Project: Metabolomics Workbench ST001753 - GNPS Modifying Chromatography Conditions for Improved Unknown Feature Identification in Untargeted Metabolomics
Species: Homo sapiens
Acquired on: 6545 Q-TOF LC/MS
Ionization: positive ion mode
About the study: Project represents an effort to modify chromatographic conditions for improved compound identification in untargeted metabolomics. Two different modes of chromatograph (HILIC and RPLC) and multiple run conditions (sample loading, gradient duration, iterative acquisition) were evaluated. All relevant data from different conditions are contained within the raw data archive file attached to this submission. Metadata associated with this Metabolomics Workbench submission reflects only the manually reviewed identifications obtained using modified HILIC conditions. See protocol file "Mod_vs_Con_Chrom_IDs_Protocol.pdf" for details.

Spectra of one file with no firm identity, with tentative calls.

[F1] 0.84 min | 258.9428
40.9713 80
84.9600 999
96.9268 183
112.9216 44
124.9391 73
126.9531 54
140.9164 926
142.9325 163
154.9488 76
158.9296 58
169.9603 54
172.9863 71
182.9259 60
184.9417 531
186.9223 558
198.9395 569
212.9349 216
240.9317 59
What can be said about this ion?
Likely inorganic or metal-containing ion.

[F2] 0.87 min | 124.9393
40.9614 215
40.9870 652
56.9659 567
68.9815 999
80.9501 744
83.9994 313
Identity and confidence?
Likely inorganic or metal-containing ion.

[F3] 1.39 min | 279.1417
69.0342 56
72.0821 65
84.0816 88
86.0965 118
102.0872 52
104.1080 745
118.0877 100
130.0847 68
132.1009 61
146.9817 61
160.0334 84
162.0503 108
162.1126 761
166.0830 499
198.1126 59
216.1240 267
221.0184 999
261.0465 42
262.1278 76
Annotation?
Low-mass fragments fit 86.0965 C5H12N+, 84.0816 C5H10N+, 69.0342 C4H5O+. No confident formula. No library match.

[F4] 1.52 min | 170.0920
42.0333 210 C2H4N+
56.0491 137 C3H6N+
61.0283 105 C2H5O2+
68.0473 42
70.0639 196 C4H8N+
74.0303 113
81.0434 150
82.0631 166
83.0598 309 C4H7N2+
84.0449 74 C4H6NO+
84.0803 225 C5H10N+
95.0604 102 C5H7N2+
96.0688 999
97.0857 41
109.0764 527 C6H9N2+
124.0849 241
124.1099 448
126.1068 102
127.0321 130
Identity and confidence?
Tentatively 1-Methyl-L-histidine, Cn1cnc(CC(N)C(=O)O)c1 or a related isomer (C7H11N3O2, [M+H]+).
Structure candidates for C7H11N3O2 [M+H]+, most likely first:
- 1-Methyl-L-histidine, Cn1cnc(CC(N)C(=O)O)c1 (0.44)
- 3-methylhistidine, Cn1cncc1CC(N)C(=O)O (0.14)
- Ipronidazole, CC(C)c1ncc([N+](=O)[O-])n1C (0.06)
- other (0.36)

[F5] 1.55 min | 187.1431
55.0163 74
56.0493 181 C3H6N+
58.0661 999 C3H8N+
70.0657 446 C4H8N+
72.0805 288 C4H10N+
74.0610 136 C3H8NO+
76.0388 88 C2H6NO2+
81.9951 69
84.0812 213 C5H10N+
85.0902 73
86.0981 206
96.0512 89
97.0750 196 C5H9N2+
99.0909 94 C5H11N2+
112.1071 87
123.0982 67
127.0953 296
132.0956 88
141.1413 273
159.1137 94 C7H15N2O2+
169.1025 212
187.1427 302 C9H19N2O2+ (precursor)
What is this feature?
Tentative composition C9H19N2O2+.

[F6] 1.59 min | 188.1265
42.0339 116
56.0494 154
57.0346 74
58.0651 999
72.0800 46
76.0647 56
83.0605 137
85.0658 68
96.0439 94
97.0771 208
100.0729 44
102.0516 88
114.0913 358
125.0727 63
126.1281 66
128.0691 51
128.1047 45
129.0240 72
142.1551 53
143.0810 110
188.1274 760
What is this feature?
Low-mass fragments fit 143.0810 C6H11N2O2+, 58.0651 C3H8N+, 56.0494 C3H6N+, 42.0339 C2H4N+. No confident formula. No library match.

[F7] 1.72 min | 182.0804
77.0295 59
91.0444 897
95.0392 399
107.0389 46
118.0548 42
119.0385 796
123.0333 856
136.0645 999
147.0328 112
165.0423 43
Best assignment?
Composition C9H12NO3+; not identified further. Some main peaks are unassigned, so the spectrum may be mixed.

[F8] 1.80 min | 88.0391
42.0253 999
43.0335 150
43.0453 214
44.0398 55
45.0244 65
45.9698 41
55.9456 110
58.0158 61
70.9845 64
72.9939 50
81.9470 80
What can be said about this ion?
Tentative composition C3H6NO2+. Some main peaks are unassigned, so the spectrum may be mixed.
